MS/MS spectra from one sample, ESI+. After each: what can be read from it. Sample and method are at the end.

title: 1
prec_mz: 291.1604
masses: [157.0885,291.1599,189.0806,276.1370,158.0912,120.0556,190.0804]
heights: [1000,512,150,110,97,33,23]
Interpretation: Formula candidates: C18H19N4+, score 0.32. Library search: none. RT = 259 s

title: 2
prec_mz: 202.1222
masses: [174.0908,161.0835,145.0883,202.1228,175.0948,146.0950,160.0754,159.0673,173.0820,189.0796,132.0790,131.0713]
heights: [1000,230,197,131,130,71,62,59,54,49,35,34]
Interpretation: Losses from the precursor: C2H4 to 174.0908. Best ion formula, uncertain: C13H16NO+. This spectrum alone may not be enough to confirm it. (p = 0.67). RT = 277 s.
Ranked candidates for C13H15NO [M+H]+: 41% 6-ethoxy-2,4-dimethylquinoline, CCOc1ccc2nc(C)cc(C)c2c1; 59% none of these

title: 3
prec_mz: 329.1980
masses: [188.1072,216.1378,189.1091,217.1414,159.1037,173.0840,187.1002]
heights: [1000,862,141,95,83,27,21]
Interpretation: Formula candidates: C18H25N4O2+, score 0.17. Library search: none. RT = 287 s

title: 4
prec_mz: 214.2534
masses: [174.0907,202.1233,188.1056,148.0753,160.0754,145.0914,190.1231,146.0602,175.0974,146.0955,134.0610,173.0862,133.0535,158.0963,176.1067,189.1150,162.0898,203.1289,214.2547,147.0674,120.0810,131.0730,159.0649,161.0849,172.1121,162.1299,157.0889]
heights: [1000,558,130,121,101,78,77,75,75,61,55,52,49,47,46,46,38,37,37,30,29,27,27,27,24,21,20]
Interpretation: Best ion formula, uncertain: C14H32N+. Some main peaks are unassigned, so the spectrum may be mixed. RT = 288 s

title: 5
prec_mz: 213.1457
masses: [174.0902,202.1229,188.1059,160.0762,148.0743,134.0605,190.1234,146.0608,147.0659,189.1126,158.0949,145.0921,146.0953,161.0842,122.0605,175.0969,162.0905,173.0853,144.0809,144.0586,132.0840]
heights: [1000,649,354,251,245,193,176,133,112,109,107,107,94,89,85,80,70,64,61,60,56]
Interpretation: Formula: undetermined. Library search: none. RT = 292 s

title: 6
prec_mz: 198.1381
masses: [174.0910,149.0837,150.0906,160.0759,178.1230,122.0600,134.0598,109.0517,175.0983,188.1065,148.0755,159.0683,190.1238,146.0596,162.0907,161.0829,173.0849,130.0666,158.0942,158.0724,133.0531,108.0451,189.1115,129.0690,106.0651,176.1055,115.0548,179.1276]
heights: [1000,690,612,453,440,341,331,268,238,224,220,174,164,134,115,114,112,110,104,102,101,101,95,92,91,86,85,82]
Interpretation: Formula: undetermined. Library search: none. RT = 293 s

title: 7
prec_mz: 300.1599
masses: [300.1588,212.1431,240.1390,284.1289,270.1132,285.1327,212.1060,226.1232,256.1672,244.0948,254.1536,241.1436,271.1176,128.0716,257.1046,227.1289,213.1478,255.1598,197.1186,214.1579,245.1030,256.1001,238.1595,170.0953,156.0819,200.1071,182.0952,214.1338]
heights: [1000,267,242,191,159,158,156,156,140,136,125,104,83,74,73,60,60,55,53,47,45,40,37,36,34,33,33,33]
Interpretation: Losses from the precursor: CH2O2 to 254.1536, C2H4O2 to 240.1390. Best ion formula, uncertain: C18H22NO3+. (p = 0.67). RT = 299 s

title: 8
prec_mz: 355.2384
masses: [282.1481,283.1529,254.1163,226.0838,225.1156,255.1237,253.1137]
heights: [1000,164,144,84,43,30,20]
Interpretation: Best ion formula, uncertain: C22H31N2O2+. (p = 0.70). RT = 307 s

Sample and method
Source given for the study: food metagenome
Instrument: maXis
Study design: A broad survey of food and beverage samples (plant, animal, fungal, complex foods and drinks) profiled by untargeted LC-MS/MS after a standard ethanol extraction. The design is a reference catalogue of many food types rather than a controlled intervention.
Material: Fish_based_zoo
Setting: solid material, frozen
Food category: food_source_complex
Extract: ethanol-water (19:1)
Method: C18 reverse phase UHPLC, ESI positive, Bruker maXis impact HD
Dataset: GFOP - Food - Beverage - Data set 1
